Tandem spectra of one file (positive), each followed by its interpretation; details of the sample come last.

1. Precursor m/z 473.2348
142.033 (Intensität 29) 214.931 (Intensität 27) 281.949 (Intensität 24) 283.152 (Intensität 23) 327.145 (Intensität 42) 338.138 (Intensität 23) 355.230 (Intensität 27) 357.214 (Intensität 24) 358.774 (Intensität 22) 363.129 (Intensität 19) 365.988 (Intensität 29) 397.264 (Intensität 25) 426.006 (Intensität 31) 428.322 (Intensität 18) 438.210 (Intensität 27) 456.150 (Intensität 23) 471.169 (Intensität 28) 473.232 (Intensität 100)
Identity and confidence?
Ion formula probably C17H34N6NaO8+. This ion alone may not settle the call. Retention 251 s.

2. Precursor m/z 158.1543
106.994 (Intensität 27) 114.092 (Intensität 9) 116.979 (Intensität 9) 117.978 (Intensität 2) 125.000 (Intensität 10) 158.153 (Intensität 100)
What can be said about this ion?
C9H20NO+; most likely C9H19NO as [M+H]+. No structure assigned. Retention 259 s.

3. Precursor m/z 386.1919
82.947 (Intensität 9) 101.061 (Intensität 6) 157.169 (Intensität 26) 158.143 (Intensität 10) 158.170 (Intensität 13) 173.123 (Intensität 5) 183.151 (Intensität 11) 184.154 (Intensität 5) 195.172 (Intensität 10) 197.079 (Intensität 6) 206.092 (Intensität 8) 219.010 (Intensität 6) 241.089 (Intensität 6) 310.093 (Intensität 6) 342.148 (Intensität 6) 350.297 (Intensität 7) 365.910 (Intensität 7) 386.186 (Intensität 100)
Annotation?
By mass alone: 157.169 C9H21N2+, 101.061 C5H9O2+. No formula scored well. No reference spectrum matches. Retention 262 s.

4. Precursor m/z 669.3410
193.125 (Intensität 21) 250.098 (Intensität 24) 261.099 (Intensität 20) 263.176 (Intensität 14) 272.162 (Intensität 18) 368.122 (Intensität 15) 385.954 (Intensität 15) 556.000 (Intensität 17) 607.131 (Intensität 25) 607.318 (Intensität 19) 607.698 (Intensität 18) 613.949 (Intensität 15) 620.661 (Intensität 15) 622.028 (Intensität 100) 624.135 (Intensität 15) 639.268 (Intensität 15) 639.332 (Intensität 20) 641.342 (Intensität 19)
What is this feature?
Ion formula probably C24H46N12NaO9+. This ion alone may not settle the call. Much of the strong signal is not assigned to this ion. Retention 263 s.

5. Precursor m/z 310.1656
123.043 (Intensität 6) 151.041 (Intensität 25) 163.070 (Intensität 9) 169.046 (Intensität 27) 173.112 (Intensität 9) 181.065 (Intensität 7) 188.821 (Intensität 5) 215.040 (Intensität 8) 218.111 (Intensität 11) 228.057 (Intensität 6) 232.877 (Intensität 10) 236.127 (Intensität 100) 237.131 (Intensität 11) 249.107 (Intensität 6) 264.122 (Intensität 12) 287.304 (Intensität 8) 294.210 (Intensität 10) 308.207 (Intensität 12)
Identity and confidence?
Losses from the precursor: C2H6O to 264.122. Formula candidates: C16H24NO5+ (score 0.28, explains 35%). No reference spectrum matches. Retention 263 s.

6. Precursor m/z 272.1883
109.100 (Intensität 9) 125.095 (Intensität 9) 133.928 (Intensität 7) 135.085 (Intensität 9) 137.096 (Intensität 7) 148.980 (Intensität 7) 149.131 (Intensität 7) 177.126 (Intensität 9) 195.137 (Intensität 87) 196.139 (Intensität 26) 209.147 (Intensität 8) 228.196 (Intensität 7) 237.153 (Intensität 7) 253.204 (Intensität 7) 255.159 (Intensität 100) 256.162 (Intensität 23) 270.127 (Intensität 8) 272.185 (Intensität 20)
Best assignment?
No formula scored well. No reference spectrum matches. Retention 265 s.

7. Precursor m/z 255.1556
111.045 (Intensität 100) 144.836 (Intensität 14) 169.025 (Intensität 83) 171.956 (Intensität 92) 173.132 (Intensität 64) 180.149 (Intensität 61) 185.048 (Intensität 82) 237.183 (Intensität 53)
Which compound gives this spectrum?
No formula scored well. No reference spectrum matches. Retention 271 s.

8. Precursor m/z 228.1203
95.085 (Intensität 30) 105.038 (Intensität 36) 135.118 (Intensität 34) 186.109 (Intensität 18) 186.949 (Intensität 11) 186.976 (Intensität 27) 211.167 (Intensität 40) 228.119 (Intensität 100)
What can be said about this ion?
Ion formula probably C9H19NNaO4+. This ion alone may not settle the call. Retention 319 s.

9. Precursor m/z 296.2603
95.084 (Intensität 27)[C7H11+] 116.061 (Intensität 30) 131.031 (Intensität 29) 139.112 (Intensität 32)[C9H15O+] 141.128 (Intensität 37)[C9H17O+] 161.129 (Intensität 28) 162.142 (Intensität 25) 163.147 (Intensität 29)[C12H19+] 179.102 (Intensität 22) 196.900 (Intensität 31) 235.201 (Intensität 17) 237.183 (Intensität 29)[C15H25O2+] 257.256 (Intensität 33) 278.220 (Intensität 21) 278.246 (Intensität 21)[C18H32NO+] 279.233 (Intensität 100)[C18H31O2+] 281.208 (Intensität 11) 296.258 (Intensität 63)[precursor]
Annotation?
Ion formula probably C18H34NO2+. Retention 345 s.

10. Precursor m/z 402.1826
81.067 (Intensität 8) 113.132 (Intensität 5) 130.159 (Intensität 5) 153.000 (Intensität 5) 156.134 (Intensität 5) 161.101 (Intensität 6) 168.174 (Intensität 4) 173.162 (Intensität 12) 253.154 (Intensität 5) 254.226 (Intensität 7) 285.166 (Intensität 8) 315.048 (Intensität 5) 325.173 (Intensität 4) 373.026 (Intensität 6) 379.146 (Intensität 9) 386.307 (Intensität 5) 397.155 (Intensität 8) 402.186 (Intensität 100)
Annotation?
By mass alone: 168.174 C11H22N+, 130.159 C8H20N+, 113.132 C8H17+. No formula scored well. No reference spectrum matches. Retention 357 s.

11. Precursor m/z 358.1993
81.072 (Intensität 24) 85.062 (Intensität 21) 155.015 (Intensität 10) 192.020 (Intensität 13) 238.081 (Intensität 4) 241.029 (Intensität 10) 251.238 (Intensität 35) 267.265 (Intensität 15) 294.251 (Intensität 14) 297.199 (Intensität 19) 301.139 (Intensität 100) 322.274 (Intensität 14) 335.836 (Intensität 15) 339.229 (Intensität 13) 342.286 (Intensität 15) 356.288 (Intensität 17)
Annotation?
Ion formula probably C21H28NO4+. This scan alone may not settle the call. Much of the strong signal is not assigned to this ion. Retention 367 s.

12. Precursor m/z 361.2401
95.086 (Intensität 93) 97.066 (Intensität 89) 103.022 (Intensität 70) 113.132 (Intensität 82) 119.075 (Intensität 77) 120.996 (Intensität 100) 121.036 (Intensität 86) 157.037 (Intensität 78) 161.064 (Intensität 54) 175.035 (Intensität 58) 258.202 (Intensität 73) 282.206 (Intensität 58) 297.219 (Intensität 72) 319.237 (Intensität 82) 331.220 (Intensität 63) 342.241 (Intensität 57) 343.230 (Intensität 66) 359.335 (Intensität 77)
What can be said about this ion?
Losses from the precursor: H2O to 343.230. By mass alone: 113.132 C8H17+, 95.086 C7H11+. No formula scored well. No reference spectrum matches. Retention 403 s.

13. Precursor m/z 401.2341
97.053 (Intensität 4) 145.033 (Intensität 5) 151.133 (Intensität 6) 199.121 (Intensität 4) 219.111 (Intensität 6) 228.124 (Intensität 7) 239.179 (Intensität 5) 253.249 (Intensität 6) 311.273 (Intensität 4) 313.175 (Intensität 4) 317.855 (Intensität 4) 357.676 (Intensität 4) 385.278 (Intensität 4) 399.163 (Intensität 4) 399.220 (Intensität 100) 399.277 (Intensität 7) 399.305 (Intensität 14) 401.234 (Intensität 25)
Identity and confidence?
Ion formula probably C25H29N4O+. Retention 409 s.

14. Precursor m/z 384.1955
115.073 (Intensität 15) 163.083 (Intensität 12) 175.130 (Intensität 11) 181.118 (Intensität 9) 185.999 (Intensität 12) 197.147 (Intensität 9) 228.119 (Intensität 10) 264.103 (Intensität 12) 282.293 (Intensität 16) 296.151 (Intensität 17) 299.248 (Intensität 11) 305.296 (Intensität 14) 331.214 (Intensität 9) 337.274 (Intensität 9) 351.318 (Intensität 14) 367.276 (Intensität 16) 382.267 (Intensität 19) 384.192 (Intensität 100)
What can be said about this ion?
Ion formula probably C24H27NNaO2+. This scan alone may not settle the call. Retention 430 s.

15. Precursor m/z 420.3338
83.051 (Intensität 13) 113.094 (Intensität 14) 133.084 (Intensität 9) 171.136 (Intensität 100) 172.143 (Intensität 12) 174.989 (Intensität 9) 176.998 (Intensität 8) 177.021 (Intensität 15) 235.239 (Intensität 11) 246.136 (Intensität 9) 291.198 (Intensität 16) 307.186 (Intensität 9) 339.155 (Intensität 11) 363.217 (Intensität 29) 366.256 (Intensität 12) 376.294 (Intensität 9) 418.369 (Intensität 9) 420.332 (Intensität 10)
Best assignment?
By mass alone: 172.143 C8H18N3O+. Formula candidates: C23H42N5O2+ (score 0.20, explains 41%). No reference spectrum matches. Retention 434 s.

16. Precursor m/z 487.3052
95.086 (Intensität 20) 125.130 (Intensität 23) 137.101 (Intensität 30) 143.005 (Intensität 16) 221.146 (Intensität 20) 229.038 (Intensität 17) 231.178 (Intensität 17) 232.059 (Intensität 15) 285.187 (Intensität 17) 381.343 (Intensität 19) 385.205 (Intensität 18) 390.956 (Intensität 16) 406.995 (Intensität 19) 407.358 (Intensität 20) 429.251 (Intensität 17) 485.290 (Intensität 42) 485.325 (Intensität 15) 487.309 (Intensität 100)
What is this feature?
By mass alone: 95.086 C7H11+. No formula scored well. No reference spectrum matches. Retention 440 s.

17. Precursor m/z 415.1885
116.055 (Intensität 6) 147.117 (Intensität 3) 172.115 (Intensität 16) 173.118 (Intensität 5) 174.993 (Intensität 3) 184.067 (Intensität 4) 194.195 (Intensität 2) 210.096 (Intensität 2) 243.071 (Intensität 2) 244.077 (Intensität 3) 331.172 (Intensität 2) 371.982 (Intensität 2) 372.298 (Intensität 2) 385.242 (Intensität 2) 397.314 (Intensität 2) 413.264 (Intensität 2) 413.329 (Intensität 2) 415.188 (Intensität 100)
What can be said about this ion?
Ion formula probably C18H36N2NaOS3+. This ion alone may not settle the call. Retention 459 s.

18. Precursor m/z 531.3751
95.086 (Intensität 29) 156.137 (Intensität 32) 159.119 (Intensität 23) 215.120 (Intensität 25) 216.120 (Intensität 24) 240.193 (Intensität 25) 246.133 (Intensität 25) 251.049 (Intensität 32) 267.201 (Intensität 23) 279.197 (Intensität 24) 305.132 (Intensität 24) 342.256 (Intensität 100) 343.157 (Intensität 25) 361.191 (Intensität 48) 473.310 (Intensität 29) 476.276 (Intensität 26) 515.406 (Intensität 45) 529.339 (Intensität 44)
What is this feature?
By mass alone: 95.086 C7H11+. No formula scored well. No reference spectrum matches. Retention 490 s.

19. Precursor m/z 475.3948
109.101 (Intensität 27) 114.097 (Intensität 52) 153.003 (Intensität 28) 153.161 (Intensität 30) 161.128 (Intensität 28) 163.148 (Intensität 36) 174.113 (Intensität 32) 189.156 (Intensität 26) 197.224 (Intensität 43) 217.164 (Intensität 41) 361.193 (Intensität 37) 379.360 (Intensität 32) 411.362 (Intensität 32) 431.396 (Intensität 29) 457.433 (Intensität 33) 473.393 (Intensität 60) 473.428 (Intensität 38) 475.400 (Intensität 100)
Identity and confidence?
By mass alone: 163.148 C12H19+, 109.101 C8H13+. No formula scored well. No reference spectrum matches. Retention 536 s.

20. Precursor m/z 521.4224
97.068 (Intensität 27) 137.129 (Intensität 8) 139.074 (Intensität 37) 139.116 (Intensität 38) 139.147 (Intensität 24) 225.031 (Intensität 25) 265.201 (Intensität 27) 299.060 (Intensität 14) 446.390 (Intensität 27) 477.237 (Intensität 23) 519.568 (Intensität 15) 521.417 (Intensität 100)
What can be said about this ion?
Losses from the precursor: C2H5NO2 to 446.390. By mass alone: 139.147 C10H19+. No formula scored well. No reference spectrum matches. Retention 580 s.

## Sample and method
Sample origin: Homo sapiens
Instrument: maXis
Sample metadata: clinical group: severe dental caries; extract: methanol-water (4:1); dentition stage: Mixed; method: C18 reverse phase, ESI positive, maXis; material: saliva
Project: Children Saliva
Repository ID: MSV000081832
